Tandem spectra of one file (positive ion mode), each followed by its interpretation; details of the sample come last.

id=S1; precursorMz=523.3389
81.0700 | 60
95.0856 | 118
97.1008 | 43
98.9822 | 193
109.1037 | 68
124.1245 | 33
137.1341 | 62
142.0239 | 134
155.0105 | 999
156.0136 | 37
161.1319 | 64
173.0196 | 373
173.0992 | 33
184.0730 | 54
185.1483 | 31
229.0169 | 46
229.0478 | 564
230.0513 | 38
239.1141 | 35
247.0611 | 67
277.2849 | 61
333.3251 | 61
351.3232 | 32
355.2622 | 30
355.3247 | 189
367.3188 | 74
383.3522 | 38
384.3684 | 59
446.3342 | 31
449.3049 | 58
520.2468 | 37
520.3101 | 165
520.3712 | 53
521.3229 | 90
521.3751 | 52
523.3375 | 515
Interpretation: Fragment formulas: 367.3188 C23H43O3+, 229.0478 C6H14O7P+, 155.0105 C3H8O5P+, 95.0856 C7H11+. Best ion formula, uncertain: C26H52O8P+. Class: Glycerophospholipids. Eluted at 571 s.

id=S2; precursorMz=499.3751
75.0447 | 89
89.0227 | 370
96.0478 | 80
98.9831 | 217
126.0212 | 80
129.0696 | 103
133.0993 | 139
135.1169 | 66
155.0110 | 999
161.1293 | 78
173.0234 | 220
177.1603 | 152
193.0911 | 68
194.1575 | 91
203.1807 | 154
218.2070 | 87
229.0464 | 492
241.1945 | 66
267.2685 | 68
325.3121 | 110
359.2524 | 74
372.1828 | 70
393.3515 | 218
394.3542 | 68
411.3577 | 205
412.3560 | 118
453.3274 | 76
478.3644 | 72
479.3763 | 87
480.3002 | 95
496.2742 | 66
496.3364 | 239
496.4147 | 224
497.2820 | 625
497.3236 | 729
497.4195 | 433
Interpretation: Best ion formula, uncertain: C30H52NaO4+. This scan alone may not settle the call. Eluted at 585 s.

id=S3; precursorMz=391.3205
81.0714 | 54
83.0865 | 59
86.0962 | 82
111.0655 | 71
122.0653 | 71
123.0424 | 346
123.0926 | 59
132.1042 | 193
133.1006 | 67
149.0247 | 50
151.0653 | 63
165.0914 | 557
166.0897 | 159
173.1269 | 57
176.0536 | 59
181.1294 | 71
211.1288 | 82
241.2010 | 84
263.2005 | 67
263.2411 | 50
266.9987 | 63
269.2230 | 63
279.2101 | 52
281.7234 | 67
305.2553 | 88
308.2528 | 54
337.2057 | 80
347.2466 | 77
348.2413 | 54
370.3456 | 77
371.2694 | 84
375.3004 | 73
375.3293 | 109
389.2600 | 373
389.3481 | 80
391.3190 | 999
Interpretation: By mass alone: 133.1006 C10H13+, 123.0926 C7H11N2+, 86.0962 C5H12N+. Eluted at 591 s.

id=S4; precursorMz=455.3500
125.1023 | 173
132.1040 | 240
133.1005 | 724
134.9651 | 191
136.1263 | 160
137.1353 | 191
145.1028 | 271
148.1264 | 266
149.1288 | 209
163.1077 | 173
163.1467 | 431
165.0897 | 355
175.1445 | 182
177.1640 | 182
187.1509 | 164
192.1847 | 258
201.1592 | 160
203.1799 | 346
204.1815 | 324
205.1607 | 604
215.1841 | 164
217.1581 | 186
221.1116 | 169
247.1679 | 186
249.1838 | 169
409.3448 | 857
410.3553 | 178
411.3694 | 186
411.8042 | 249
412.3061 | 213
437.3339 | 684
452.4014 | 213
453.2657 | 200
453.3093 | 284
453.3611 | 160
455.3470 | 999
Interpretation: Neutral losses: CH2O2 to 409.3448. By mass alone: 163.1077 C6H15N2O3+, 149.1288 C6H17N2O2+, 133.1005 C10H13+. Eluted at 595 s.

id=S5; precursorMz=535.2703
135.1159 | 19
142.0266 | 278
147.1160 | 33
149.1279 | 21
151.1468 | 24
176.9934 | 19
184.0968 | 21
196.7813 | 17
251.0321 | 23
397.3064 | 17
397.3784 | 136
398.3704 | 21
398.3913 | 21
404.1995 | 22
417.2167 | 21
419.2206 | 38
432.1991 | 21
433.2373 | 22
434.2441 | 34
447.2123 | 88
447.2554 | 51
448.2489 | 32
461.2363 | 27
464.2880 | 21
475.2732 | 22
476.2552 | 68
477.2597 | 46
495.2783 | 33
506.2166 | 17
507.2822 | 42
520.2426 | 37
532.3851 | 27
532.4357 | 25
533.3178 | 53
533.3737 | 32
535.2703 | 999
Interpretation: By mass alone: 149.1279 C6H17N2O2+, 147.1160 C11H15+. Eluted at 611 s.

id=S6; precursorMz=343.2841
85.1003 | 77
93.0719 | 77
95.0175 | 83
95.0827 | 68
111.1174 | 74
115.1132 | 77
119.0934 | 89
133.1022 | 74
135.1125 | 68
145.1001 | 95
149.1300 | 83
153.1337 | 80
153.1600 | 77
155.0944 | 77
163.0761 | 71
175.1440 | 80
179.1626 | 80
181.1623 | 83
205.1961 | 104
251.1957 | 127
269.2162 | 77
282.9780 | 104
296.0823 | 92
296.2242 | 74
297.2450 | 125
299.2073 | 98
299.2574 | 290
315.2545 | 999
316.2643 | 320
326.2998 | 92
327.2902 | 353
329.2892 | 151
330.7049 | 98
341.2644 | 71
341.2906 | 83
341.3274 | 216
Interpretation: Neutral losses: C2H4 to 315.2545. Peaks explained: 315.2545 C18H35O4+, 299.2574 C18H35O3+, 133.1022 C10H13+, 111.1174 C8H15+, 85.1003 C6H13+. Best ion formula, uncertain: C20H39O4+. Eluted at 647 s.

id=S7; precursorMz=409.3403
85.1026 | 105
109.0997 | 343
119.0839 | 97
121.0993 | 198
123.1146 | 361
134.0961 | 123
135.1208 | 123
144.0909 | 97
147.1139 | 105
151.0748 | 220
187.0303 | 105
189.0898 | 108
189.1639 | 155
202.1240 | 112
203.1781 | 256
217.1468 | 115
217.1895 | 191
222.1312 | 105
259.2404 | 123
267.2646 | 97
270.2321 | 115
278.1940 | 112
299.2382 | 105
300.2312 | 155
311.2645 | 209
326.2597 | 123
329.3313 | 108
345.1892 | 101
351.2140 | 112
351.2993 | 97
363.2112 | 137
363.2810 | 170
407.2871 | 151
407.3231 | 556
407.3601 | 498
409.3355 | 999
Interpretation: By mass alone: 134.0961 C9H12N+. Eluted at 649 s.

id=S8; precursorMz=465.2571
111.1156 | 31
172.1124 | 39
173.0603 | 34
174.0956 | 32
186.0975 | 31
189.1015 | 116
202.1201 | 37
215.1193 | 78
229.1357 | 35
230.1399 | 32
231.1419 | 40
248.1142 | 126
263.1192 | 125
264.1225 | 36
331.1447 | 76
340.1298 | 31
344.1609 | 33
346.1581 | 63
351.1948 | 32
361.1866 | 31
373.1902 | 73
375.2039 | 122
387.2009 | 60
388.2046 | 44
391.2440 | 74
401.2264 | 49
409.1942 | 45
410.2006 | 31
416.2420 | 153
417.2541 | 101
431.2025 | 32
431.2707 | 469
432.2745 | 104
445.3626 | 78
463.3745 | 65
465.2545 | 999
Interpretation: Neutral losses: H2S to 431.2707, CH4S to 417.2541. By mass alone: 172.1124 C12H14N+. Eluted at 652 s.

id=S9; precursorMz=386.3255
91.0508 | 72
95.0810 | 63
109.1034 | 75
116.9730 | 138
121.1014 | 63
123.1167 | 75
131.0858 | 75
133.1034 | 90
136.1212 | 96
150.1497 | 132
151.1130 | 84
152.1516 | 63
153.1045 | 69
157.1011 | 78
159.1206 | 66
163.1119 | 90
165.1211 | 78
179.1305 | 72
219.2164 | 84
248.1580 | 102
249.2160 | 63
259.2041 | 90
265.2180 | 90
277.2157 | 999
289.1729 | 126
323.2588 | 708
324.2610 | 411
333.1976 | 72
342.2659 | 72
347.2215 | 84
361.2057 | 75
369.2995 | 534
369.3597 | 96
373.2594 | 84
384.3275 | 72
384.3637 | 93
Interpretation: Neutral losses: NH3 to 369.2995. Main product ions: 369.2995 C22H41O4+, 323.2588 C20H35O3+. Best ion formula, uncertain: C22H44NO4+. Some main peaks are unassigned, so the spectrum may be mixed. Eluted at 660 s.

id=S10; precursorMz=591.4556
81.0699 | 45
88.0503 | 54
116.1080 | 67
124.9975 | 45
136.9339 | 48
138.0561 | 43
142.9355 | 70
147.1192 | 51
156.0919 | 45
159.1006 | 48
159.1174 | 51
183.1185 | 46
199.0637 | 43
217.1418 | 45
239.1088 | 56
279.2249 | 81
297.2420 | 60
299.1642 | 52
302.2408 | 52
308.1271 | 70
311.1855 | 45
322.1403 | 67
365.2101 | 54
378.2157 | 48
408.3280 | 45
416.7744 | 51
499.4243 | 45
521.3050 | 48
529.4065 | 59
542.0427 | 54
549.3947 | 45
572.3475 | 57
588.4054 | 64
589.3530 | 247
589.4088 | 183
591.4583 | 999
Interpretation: By mass alone: 159.1174 C12H15+, 81.0699 C6H9+. Eluted at 663 s.

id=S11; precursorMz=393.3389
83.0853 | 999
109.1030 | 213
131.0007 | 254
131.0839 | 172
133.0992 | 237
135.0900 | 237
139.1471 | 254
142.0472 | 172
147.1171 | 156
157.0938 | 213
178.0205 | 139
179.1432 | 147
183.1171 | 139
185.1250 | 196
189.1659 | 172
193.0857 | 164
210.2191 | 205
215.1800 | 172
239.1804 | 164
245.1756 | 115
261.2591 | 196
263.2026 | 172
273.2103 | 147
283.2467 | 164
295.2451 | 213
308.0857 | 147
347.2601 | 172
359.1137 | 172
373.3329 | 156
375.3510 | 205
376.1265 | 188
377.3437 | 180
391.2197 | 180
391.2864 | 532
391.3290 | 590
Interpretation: Neutral losses: HF to 373.3329. By mass alone: 147.1171 C11H15+, 83.0853 C6H11+. Eluted at 680 s.

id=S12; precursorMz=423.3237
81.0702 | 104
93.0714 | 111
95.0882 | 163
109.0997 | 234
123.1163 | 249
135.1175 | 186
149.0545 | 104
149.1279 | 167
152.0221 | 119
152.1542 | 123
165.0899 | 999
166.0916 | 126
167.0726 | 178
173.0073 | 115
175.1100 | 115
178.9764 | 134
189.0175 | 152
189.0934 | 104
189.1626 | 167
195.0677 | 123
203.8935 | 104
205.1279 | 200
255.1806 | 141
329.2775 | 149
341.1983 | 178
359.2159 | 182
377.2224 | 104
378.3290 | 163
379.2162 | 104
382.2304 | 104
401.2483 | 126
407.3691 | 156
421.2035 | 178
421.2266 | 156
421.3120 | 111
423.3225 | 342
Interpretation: By mass alone: 149.1279 C6H17N2O2+, 135.1175 C10H15+, 123.1163 C9H15+. Eluted at 681 s.

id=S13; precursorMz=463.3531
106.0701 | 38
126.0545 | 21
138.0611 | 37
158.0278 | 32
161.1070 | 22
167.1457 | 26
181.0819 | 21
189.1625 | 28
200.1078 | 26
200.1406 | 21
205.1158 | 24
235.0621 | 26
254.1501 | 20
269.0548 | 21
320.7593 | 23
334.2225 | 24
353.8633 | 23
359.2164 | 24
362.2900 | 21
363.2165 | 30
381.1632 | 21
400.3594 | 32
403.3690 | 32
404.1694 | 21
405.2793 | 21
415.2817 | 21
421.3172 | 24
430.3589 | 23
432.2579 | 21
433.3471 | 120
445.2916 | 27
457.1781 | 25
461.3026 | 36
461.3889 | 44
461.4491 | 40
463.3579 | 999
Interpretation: By mass alone: 161.1070 C10H13N2+. Eluted at 684 s.

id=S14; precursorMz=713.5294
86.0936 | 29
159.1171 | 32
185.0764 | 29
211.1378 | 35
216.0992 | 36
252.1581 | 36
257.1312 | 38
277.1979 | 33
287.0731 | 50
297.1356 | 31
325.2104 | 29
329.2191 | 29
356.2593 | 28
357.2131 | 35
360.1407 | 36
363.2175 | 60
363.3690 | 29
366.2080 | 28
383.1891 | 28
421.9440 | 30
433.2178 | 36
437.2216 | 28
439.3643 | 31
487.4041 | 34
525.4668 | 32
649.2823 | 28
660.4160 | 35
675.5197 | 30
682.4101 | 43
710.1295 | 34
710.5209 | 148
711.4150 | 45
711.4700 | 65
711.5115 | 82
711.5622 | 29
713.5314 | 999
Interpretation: Best ion formula, uncertain: C42H74NaO7+. Another ion of the same compound would help confirm this. Eluted at 687 s.

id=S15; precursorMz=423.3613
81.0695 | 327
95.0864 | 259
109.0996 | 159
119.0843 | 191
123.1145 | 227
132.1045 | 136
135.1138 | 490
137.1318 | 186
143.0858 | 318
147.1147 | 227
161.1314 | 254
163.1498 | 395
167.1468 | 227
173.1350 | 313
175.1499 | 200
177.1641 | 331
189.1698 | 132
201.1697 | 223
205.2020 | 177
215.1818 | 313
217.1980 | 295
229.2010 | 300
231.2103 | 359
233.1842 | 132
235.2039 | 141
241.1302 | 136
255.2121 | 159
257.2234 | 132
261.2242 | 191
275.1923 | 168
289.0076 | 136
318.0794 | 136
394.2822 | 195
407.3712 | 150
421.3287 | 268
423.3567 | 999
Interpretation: By mass alone: 143.0858 C11H11+, 95.0864 C7H11+, 81.0695 C6H9+. Eluted at 690 s.

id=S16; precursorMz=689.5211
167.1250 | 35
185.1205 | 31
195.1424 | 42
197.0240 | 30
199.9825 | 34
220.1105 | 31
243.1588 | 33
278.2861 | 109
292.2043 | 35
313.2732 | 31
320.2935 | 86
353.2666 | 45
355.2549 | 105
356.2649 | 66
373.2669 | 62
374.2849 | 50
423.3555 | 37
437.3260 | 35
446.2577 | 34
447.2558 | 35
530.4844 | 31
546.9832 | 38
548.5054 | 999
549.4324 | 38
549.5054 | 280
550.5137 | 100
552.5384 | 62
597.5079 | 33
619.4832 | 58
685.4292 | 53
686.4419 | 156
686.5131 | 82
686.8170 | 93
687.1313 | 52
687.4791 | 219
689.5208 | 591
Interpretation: Fragments: 619.4832 C33H68N2O6P+, 548.5054 C35H66NO3+, 374.2849 C27H36N+, 320.2935 C21H38NO+. Best ion formula, uncertain: C37H74N2O7P+. Eluted at 698 s.

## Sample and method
Organism: Mus musculus
Instrument: maXis
Antibiotics: none
Strain: FVB
Extract: ethanol-water (9:1)
Method: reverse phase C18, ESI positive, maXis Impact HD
Material: feces
Treatment: normal chow diet
Health: TGFbrko
Time: 2-3 months
Project: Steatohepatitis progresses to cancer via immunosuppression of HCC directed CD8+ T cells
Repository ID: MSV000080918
